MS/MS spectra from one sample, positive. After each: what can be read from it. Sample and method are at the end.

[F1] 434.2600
+++ (over 40%) at m/z 81.0701 [C6H9+]; 277.2160 [C18H29O2+ (C3H11NO4S lost)]; 295.2264 [C18H31O3+ (C3H9NO3S lost)].
++ (10 to 40%) at m/z 67.0546 [C5H7+]; 95.0856 [C7H11+]; 109.1013 [C8H13+]; 173.1176 [C9H17O3+]; 258.1522 [C13H24NO2S+ (C8H16O4 lost)]; 398.2361 [C21H36NO4S+ (2 H2O lost)]; 416.2466 [C21H38NO5S+ (H2O lost)].
Annotation: Ion C21H40NO6S+, likely [M+H]+ of C21H39NO6S; structure open. Eluted at 2.9 min.

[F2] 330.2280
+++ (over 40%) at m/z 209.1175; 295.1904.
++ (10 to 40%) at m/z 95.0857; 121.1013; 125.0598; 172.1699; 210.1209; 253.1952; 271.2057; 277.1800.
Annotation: Ion C17H32NO5+, likely [M+NH4]+ of C17H28O5; structure open. Much of the strong signal is not assigned to this ion. Eluted at 2.9 min.

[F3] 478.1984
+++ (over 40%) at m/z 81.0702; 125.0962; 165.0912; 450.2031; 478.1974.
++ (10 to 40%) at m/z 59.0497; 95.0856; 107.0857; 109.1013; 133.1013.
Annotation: Neutral losses: CO to 450.2031. Low-mass fragments fit 133.1013 C10H13+, 109.1013 C8H13+, 107.0857 C8H11+, 95.0856 C7H11+, 81.0702 C6H9+, 59.0497 C3H7O+. Formula candidates: C24H33NO7P+, score 0.25. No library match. Eluted at 2.9 min.

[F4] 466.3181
+++ (over 40%) at m/z 76.0396 [C2H6NO2+]; 163.0869; 251.1256; 285.1232; 304.1174; 337.2526 [C24H33O+ (C2H11NO5 lost)]; 406.1766; 412.2856 [C26H38NO3+ (3 H2O lost)]; 430.2962 [C26H40NO4+ (2 H2O lost)].
++ (10 to 40%) at m/z 125.0963 [C8H13O+].
Annotation: Likely glycocholic acid, CC(CCC(=O)NCC(=O)O)C1CCC2C3C(O)CC4CC(O)CCC4(C)C3CC(O)C12C or a close isomer (C26H43NO6, [M+H]+). Class: Steroids and steroid derivatives. A better scan would help confirm this. Eluted at 2.9 min.
Ranked candidates for C26H43NO6 [M+H]+: glycocholic acid, CC(CCC(=O)NCC(=O)O)C1CCC2C3C(O)CC4CC(O)CCC4(C)C3CC(O)C12C: 0.37; CC(CCC(=O)NCC(=O)O)C1CCC2C3(O)CCC4CC(O)CCC4(C)C3CC(O)C12C: 0.06; CC(CCC(=O)NCC(=O)O)C1CCC2C3CC(O)C4C(O)CCCC4(C)C3CC(O)C12C: 0.03; something else: 0.54

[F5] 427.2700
+++ (over 40%) at m/z 59.0497 [C3H7O+].
++ (10 to 40%) at m/z 83.0494 [C5H7O+]; 85.0286 [C4H5O2+]; 93.0701 [C7H9+]; 95.0857 [C7H11+]; 99.0443 [C5H7O2+]; 107.0857 [C8H11+]; 109.0650 [C7H9O+]; 125.0962 [C8H13O+]; 127.0755 [C7H11O2+].
Annotation: Best ion formula, uncertain: C23H39O7+. A better scan would help confirm this. Eluted at 2.9 min.

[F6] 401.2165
+++ (over 40%) at m/z 83.0858 [C6H11+]; 97.1013 [C7H13+]; 111.0806 [C7H11O+]; 125.0963 [C8H13O+]; 175.0969 [C8H15O4+]; 189.1123 [C9H17O4+]; 401.2175 [C20H33O8+ precursor].
++ (10 to 40%) at m/z 55.0548 [C4H7+]; 81.0702 [C6H9+]; 95.0857 [C7H11+].
Annotation: Best ion formula, uncertain: C20H33O8+. Eluted at 2.9 min.

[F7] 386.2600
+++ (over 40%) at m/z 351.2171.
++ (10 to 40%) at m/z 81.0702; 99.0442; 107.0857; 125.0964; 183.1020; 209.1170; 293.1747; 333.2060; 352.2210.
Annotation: Low-mass fragments fit 107.0857 C8H11+, 81.0702 C6H9+. Formula: undetermined. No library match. Eluted at 2.9 min.

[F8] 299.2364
+++ (over 40%) at m/z 281.2263 [C21H29+ (H2O lost)]; 299.2365 [C21H31O+ precursor].
++ (10 to 40%) at m/z 81.0702 [C6H9+]; 85.0287; 85.0650 [C5H9O+]; 95.0857 [C7H11+]; 111.0806 [C7H11O+ (C14H20 lost)]; 123.1170 [C9H15+ (C12H16O lost)]; 147.1170 [C11H15+ (C10H16O lost)]; 159.1171 [C12H15+ (C9H16O lost)].
Annotation: [M+H-H2O]+ of C21H32O2; best candidate, uncertain: 5beta-pregnan-3,20-dione, CC(=O)C1CCC2C3CCC4CC(=O)CCC4(C)C3CCC12C. Class: Steroids and steroid derivatives. Eluted at 2.9 min.
Ranked candidates: 5beta-pregnan-3,20-dione, CC(=O)C1CCC2C3CCC4CC(=O)CCC4(C)C3CCC12C as [M+H-H2O]+: 0.58; C=C1CCCCC1=CC=C1CCCC2(C)C(C(C)=O)CCC12 as [M+H]+: 0.10; CC(=O)C1CC=C2C3CC=C4CCCCC4(C)C3CCC21C as [M+H]+: 0.04; something else: 0.28

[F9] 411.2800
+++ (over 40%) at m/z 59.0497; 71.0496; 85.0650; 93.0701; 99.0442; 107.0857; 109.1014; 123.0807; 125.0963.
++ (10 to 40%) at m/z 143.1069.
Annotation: Low-mass fragments fit 109.1014 C8H13+, 107.0857 C8H11+, 93.0701 C7H9+, 71.0496 C4H7O+, 59.0497 C3H7O+. Formula: undetermined. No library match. Eluted at 2.9 min.

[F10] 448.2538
+++ (over 40%) at m/z 123.0806 [C8H11O+]; 227.1282 [C12H19O4+]; 245.1385 [C12H21O5+]; 413.2174 [C21H33O8+ (H2O + NH3 lost)].
++ (10 to 40%) at m/z 81.0702 [C6H9+]; 97.1013 [C7H13+]; 125.0963 [C8H13O+]; 187.0968 [C9H15O4+]; 189.1124 [C9H17O4+]; 243.1228 [C12H19O5+].
Annotation: Best ion formula, uncertain: C21H38NO9+. Eluted at 2.9 min.

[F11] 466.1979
+++ (over 40%) at m/z 466.1975 [C25H28N3O6+ precursor].
++ (10 to 40%) at m/z 125.0964 [C8H13O+]; 163.0870 [C9H11N2O+]; 227.1282 [C12H19O4+]; 245.1383 [C12H21O5+]; 251.1255 [C9H19N2O6+]; 285.1235 [C16H17N2O3+ (C9H11NO3 lost)]; 304.1178 [C16H18NO5+ (C9H10N2O lost)]; 406.1768 [C23H24N3O4+ (C2H4O2 lost)].
+ (up to 10%) at m/z 369.2424.
Annotation: Ion C25H28N3O6+, likely [M+H]+ of C25H27N3O6; structure open. Class: Tetrapyrroles and derivatives. A better scan would help confirm this. Eluted at 2.9 min.
Ranked candidates for C25H27N3O6 [M+H]+: Uroerythrin, C=CC1=C(C)C(=O)N=C1C=c1[nH]c(=Cc2[nH]c(O)c(C)c2CCC(=O)O)c(CCC(=O)O)c1C: 0.24; C=CC1=C(C)C(=Cc2[nH]c(C=C3NC(=O)C(C)=C3CCC(=O)O)c(CCC(=O)O)c2C)NC1=O: 0.20; something else: 0.56

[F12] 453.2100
+++ (over 40%) at m/z 453.2093 [C21H34NaO9+ precursor].
++ (10 to 40%) at m/z 209.0788 [C9H14NaO4+].
+ (up to 10%) at m/z 81.0702 [C6H9+]; 95.0856 [C7H11+]; 107.0858 [C8H11+]; 123.0804 [C8H11O+]; 125.0963 [C8H13O+]; 133.1013 [C10H13+]; 265.1049 [C12H18NaO5+ (C9H16O4 lost)]; 267.1196 [C12H20NaO5+ (C9H14O4 lost)].
Annotation: Ion C21H34NaO9+, likely [M+Na]+ of C21H34O9; structure open. Eluted at 2.9 min.

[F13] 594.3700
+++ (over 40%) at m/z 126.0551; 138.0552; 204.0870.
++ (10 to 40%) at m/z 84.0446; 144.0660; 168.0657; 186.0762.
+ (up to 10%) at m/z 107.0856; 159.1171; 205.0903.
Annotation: Low-mass fragments fit 159.1171 C12H15+, 144.0660 C6H10NO3+, 107.0856 C8H11+, 84.0446 C4H6NO+. Often a marker: 84.0446 (glutamate or glutamine fragment); isomers are possible. Formula: undetermined. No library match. Eluted at 2.9 min.

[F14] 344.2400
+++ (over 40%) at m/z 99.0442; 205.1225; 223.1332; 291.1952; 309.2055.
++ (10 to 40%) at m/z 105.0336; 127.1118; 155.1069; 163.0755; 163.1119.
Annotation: Formula: undetermined. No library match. Eluted at 3.0 min.

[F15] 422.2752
+++ (over 40%) at m/z 97.1013 [C7H13+]; 125.0963 [C8H13O+]; 189.1124 [C9H17O4+]; 217.1438 [C11H21O4+]; 227.1281 [C12H19O4+ (C8H21NO4 lost)]; 245.1385 [C12H21O5+ (C8H19NO3 lost)]; 387.2384 [C20H35O7+ (H2O + NH3 lost)].
++ (10 to 40%) at m/z 83.0858 [C6H11+]; 107.0857 [C8H11+]; 369.2278 [C20H33O6+ (2 H2O + NH3 lost)].
Annotation: Best ion formula, uncertain: C20H40NO8+. Eluted at 3.0 min.

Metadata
Species: Homo sapiens
Mass spectrometer: Q Exactive
Study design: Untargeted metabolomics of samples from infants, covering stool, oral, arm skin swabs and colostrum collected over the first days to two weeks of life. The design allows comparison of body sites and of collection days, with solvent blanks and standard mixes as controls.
Extract: ethanol-water (9:1)
Method: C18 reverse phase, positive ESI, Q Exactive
Material: feces
Time: day 9
